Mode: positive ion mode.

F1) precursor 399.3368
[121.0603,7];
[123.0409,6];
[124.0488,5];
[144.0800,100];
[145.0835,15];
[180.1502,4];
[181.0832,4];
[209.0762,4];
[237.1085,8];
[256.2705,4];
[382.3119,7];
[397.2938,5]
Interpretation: Ion formula probably C26H43N2O+. This scan alone may not settle the call. RT = 543 s.
Assigned peaks: m/z 144.0800 C10H10N+
Candidates for C26H42N2O [M+H]+, with the chance of each: 28% N-Palmitoyltryptamine, CCCCCCCCCCCCCCCC(=O)NCCc1c[nH]c2ccccc12 | 72% other

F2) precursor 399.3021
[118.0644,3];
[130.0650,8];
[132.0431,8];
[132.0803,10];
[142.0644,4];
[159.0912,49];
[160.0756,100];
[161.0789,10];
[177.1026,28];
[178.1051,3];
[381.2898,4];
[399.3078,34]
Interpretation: Ion formula probably C25H39N2O2+. This scan alone may not settle the call. RT = 488 s.
Assigned peaks: m/z 130.0650 C9H8N+ | m/z 132.0803 C9H10N+ | m/z 142.0644 C10H8N+ | m/z 159.0912 C10H11N2+ | m/z 160.0756 C10H10NO+ | m/z 177.1026 C10H13N2O+ | m/z 381.2898 C25H37N2O+ (H2O lost)

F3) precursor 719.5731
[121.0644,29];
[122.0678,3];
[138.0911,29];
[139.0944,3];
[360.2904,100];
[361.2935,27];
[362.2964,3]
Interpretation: Ion formula C46H75N2O4+; adduct and structure open. RT = 472 s

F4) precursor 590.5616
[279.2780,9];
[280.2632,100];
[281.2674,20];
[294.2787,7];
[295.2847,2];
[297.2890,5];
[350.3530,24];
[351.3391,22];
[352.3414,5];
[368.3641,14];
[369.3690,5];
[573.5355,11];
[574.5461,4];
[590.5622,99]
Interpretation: Tentative formulas, best first: C37H72N3O2+ (score 0.80, explains 59%). Under C37H72N3O2+: fragments: 573.5355 C37H69N2O2+, 350.3530 C22H44N3+, 297.2890 C18H37N2O+, 294.2787 C19H36NO+, 280.2632 C18H34NO+, 279.2780 C18H35N2+. RT = 485 s

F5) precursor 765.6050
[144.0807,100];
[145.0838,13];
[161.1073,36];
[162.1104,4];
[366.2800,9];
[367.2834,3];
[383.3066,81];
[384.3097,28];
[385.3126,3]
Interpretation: Possibly a dimer of the ion at 383.3066. Fragments with one fitting formula: 161.1073 C10H13N2+, 144.0807 C10H10N+. RT = 505 s

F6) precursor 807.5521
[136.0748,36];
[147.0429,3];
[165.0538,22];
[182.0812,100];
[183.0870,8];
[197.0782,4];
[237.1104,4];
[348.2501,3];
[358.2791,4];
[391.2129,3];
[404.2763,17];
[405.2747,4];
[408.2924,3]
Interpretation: Ion C48H75N2O8+, likely [2M+H]+ of C24H37NO4; structure open. Another ion of the same compound would help confirm this. RT = 441 s.
Assigned peaks: m/z 136.0748 C8H10NO+ | m/z 165.0538 C9H9O3+ | m/z 182.0812 C9H12NO3+

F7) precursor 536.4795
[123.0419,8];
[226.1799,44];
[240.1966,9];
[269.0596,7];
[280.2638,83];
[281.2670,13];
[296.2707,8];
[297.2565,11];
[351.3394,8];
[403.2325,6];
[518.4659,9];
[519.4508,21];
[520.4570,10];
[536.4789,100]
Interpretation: Mass differences fit NH3 to 519.4508. Tentative formulas, best first: C32H62N3O3+ (score 0.94, explains 48%). Top candidate: [M+H]+ of C32H61N3O3. Under C32H62N3O3+: assigned ions: 519.4508 C32H59N2O3+, 518.4659 C32H60N3O2+, 280.2638 C18H34NO+, 226.1799 C13H24NO2+. RT = 395 s

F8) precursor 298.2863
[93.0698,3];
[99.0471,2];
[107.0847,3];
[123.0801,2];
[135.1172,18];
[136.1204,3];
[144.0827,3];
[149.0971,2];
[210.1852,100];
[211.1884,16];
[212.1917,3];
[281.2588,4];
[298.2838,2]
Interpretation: Ion C17H36N3O+, likely [M+H]+ of C17H35N3O; structure open. RT = 314 s.
Assigned peaks: m/z 135.1172 C10H15+ | m/z 210.1852 C13H24NO+ (C4H12N2 lost) | m/z 281.2588 C17H33N2O+ (NH3 lost) | m/z 298.2838 precursor

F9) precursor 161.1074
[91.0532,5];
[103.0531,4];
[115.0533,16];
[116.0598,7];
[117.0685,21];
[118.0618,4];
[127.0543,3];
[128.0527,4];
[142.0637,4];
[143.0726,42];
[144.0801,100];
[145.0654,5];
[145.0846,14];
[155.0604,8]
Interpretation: Likely Tryptamine, NCCc1c[nH]c2ccccc12 (C10H12N2, [M+H]+). Likely class: Indoles and derivatives. RT = 128 s.
Assigned peaks: m/z 91.0532 C7H7+ (C3H6N2 lost) | m/z 103.0531 C8H7+ (C2H6N2 lost) | m/z 115.0533 C9H7+ (CH6N2 lost) | m/z 143.0726 C10H9N+• | m/z 144.0801 C10H10N+ (NH3 lost)
Candidates for C10H12N2 [M+H]+, with the chance of each: 83% Tryptamine, NCCc1c[nH]c2ccccc12 | 17% other

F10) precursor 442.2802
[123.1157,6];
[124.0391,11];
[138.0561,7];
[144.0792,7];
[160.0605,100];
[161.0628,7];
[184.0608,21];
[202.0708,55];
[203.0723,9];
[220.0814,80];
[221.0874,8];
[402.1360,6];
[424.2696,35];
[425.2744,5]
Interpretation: Fragments with one fitting formula: 160.0605 C6H10NO4+, 124.0391 C6H6NO2+. RT = 405 s

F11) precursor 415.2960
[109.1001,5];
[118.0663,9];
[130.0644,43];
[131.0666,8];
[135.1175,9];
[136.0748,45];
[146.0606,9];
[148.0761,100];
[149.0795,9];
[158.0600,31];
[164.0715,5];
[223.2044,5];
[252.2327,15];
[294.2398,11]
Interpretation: [M+H]+ of C25H38N2O3; a weak lead is Trp-C14:0, CCCCCCCCCCCCCC(=O)NC(Cc1c[nH]c2ccccc12)C(=O)O or something close to it. Likely class: Carboxylic acids and derivatives. This scan alone may not settle the call. RT = 489 s.
Assigned peaks: m/z 109.1001 C8H13+ | m/z 130.0644 C9H8N+ | m/z 135.1175 C10H15+ | m/z 136.0748 C8H10NO+ | m/z 146.0606 C9H8NO+ | m/z 148.0761 C9H10NO+ | m/z 158.0600 C10H8NO+ | m/z 223.2044 C15H27O+
Candidates for C25H38N2O3 [M+H]+, with the chance of each: 51% Trp-C14:0, CCCCCCCCCCCCCC(=O)NC(Cc1c[nH]c2ccccc12)C(=O)O | 49% other

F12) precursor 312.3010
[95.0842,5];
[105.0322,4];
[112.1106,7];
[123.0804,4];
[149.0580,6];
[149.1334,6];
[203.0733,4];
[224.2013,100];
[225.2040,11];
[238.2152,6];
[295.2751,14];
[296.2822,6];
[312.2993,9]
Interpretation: Ion C18H38N3O+, likely [M+H]+ of C18H37N3O; structure open. RT = 315 s.
Assigned peaks: m/z 224.2013 C14H26NO+ (C4H12N2 lost) | m/z 238.2152 C15H28NO+ (C3H10N2 lost) | m/z 312.2993 precursor

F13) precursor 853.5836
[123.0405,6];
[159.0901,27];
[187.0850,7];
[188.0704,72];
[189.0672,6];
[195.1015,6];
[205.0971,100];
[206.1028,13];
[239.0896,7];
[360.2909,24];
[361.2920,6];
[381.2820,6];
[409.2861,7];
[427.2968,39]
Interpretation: Ion formula probably C52H77N4O6+. Another ion of the same compound would help confirm this. RT = 473 s.
Assigned peaks: m/z 188.0704 C11H10NO2+ | m/z 195.1015 C11H15O3+ | m/z 205.0971 C11H13N2O2+ | m/z 427.2968 C29H37N3+•

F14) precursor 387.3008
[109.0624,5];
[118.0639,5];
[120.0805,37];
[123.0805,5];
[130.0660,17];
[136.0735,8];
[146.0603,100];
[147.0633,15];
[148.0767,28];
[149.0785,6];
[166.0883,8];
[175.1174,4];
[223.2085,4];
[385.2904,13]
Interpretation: Ion C24H39N2O2+, likely [M+H]+ of C24H38N2O2; structure open. RT = 497 s.
Assigned peaks: m/z 120.0805 C8H10N+ | m/z 123.0805 C8H11O+ | m/z 146.0603 C9H8NO+

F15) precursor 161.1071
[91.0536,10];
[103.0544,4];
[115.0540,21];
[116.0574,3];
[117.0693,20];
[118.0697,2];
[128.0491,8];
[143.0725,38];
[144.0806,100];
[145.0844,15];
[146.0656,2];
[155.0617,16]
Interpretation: Likely Tryptamine, NCCc1c[nH]c2ccccc12 (C10H12N2, [M+H]+). Likely class: Indoles and derivatives. RT = 129 s.
Assigned peaks: m/z 91.0536 C7H7+ (C3H6N2 lost) | m/z 115.0540 C9H7+ (CH6N2 lost) | m/z 117.0693 C9H9+ (CH4N2 lost) | m/z 143.0725 C10H9N+• | m/z 144.0806 C10H10N+ (NH3 lost)
Candidates for C10H12N2 [M+H]+, with the chance of each: 83% Tryptamine, NCCc1c[nH]c2ccccc12 | 17% other

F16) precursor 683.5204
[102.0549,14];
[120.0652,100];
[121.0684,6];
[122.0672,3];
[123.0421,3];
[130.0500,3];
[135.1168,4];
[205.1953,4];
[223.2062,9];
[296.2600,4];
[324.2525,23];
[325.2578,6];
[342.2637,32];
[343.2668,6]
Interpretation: A weak lead: FA 15:1 amide of threonine, C19H35NO4, [2M+H]+. Another ion of the same compound would help confirm this. RT = 415 s.
Assigned peaks: m/z 102.0549 C4H8NO2+ | m/z 120.0652 C4H10NO3+ | m/z 324.2525 C19H34NO3+ | m/z 342.2637 C19H36NO4+

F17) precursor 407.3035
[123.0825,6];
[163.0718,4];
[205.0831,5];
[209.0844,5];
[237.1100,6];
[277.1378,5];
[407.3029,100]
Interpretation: Ion formula C25H40N2NaO+; adduct and structure open. Another ion of the same compound would help confirm this. RT = 530 s

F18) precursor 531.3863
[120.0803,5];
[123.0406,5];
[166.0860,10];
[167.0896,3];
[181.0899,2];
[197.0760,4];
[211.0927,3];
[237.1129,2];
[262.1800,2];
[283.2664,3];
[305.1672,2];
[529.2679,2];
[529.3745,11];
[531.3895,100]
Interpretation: Fragments with one fitting formula: 166.0860 C9H12NO2+, 120.0803 C8H10N+. Often a marker: 120.0803 (phenylalanine immonium); isomers are possible. RT = 540 s

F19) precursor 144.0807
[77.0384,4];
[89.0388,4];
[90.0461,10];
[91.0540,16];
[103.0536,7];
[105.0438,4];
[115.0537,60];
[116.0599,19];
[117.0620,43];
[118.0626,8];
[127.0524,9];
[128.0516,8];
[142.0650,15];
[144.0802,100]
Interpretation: Ion formula C10H10N+; adduct and structure open. RT = 132 s

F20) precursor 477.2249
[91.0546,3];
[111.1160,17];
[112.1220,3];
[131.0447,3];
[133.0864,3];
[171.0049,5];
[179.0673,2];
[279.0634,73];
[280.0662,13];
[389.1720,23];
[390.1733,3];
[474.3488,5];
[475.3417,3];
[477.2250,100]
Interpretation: Ion formula C27H34NaO6+; adduct and structure open. RT = 511 s

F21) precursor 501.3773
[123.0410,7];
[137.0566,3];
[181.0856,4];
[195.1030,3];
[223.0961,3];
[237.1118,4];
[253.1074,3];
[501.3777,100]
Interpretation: Ion formula probably C31H50NO4+. The selected precursor is its M+1 isotope peak. RT = 520 s

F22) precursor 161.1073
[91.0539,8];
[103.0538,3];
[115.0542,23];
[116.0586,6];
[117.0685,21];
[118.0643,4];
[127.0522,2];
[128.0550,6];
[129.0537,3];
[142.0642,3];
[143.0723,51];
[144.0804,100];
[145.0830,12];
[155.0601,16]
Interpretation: Likely Tryptamine, NCCc1c[nH]c2ccccc12 (C10H12N2, [M+H]+). Likely class: Indoles and derivatives. RT = 132 s.
Assigned peaks: m/z 91.0539 C7H7+ (C3H6N2 lost) | m/z 115.0542 C9H7+ (CH6N2 lost) | m/z 118.0643 C8H8N+ (C2H5N lost) | m/z 143.0723 C10H9N+• | m/z 144.0804 C10H10N+ (NH3 lost)
Candidates for C10H12N2 [M+H]+, with the chance of each: 83% Tryptamine, NCCc1c[nH]c2ccccc12 | 17% other

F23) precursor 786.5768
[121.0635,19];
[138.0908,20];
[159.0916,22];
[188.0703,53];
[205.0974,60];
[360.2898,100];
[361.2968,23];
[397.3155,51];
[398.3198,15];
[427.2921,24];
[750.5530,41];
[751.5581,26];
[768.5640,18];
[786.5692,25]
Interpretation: Mass differences fit H2O to 768.5640, 2 H2O to 750.5530. Fragments with one fitting formula: 159.0916 C10H11N2+, 138.0908 C8H12NO+. Often a marker: 159.0916 (tryptophan immonium); isomers are possible. RT = 477 s

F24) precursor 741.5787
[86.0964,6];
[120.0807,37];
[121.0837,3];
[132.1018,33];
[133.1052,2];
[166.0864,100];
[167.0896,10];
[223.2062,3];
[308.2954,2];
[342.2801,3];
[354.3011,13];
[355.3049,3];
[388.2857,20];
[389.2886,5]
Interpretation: Fragments with one fitting formula: 166.0864 C9H12NO2+, 132.1018 C6H14NO2+, 120.0807 C8H10N+, 86.0964 C5H12N+. Often a marker: 120.0807 (phenylalanine immonium); isomers are possible. RT = 483 s

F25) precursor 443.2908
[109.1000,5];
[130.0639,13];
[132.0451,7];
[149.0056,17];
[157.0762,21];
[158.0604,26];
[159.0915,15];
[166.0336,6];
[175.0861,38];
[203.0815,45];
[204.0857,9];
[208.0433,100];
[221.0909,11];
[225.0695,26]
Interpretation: Fragments with one fitting formula: 159.0915 C10H11N2+, 157.0762 C10H9N2+. RT = 456 s

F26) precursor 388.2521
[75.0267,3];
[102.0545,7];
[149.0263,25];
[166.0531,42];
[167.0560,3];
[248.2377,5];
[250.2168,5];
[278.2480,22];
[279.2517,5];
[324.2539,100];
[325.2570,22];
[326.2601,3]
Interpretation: Ion C20H38NO4S+, likely [M+H]+ of C20H37NO4S; structure open. RT = 402 s

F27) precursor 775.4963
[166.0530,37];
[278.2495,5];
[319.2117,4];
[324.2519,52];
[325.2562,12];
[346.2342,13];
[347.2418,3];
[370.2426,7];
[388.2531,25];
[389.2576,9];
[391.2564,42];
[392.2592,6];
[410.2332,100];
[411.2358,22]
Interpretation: Ion C40H75N2O8S2+, likely [2M+H]+ of C20H37NO4S; structure open. Likely class: Carboxylic acids and derivatives. Another ion of the same compound would help confirm this. RT = 404 s.
Assigned peaks: m/z 166.0530 C5H12NO3S+ | m/z 324.2519 C19H34NO3+ | m/z 370.2426 C16H36NO8+ | m/z 388.2531 C23H36N2OS+•

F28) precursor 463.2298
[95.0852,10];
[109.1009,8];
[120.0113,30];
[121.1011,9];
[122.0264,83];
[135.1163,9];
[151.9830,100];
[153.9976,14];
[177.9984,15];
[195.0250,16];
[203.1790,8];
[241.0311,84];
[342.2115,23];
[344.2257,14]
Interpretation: Fragments with one fitting formula: 135.1163 C10H15+, 121.1011 C9H13+, 109.1009 C8H13+, 95.0852 C7H11+. Tentative formulas, best first: C21H39N2O5S2+ (score 0.08, explains 87%). RT = 369 s

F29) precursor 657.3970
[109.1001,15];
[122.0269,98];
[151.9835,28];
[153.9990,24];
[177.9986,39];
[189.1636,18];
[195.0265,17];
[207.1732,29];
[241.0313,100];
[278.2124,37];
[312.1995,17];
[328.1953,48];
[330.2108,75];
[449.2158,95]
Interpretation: Unknown. RT = 543 s

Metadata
Acquired on: maXis
Preparation in this study: Fatty acids chemically coupled to amines; crude mixtures analysed by LC-MS/MS on a Bruker maXis Q-ToF in positive mode, Kinetex polar C18 column, water/acetonitrile with 0.1% formic acid gradient.
Study design: Crude synthetic mixtures of N-acyl amides, made with fatty acids of different chain lengths and unsaturation, were analysed by LC-MS/MS. The spectra serve as reference standards for reverse metabolomics searches of public datasets. There is no biological comparison.
Sample: material: synthetic N-acyl amide mixture from C15:1 fatty acid; run type: standard; method: LC-MS/MS positive mode, maXis Q-ToF
Project: Synthetic mixtures of acyl amides
Accession: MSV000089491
